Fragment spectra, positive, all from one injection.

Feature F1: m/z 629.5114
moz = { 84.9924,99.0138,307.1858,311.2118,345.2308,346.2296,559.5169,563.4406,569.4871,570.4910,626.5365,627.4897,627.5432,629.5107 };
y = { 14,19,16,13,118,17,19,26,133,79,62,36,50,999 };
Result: No confident match or formula. Elutes at 11.1 min.

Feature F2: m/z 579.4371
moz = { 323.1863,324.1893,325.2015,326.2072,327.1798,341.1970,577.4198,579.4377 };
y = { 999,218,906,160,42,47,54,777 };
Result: Candidate ion formulas, none certain: C33H59N2O6+ (55% of fragment height). Elutes at 10.6 min.

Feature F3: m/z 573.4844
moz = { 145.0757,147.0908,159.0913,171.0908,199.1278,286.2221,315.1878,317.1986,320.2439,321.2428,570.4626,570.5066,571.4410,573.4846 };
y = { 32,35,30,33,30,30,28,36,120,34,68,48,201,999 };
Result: Small ions: 145.0757 C9H9N2+. Elutes at 10.4 min.

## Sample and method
Source: Sarcophyton glaucum
Mass spectrometer: maXis
Extract: dichloromethane-methanol (1:1)
Method: C18 reverse phase, ESI positive, maXis
Material: soft coral crude extract
Latitude and longitude as deposited: 7.70 N, 134.56 E
Strain: S. glaucum clade F
Data set: Sarcophyton coral samples from Palau
Accession: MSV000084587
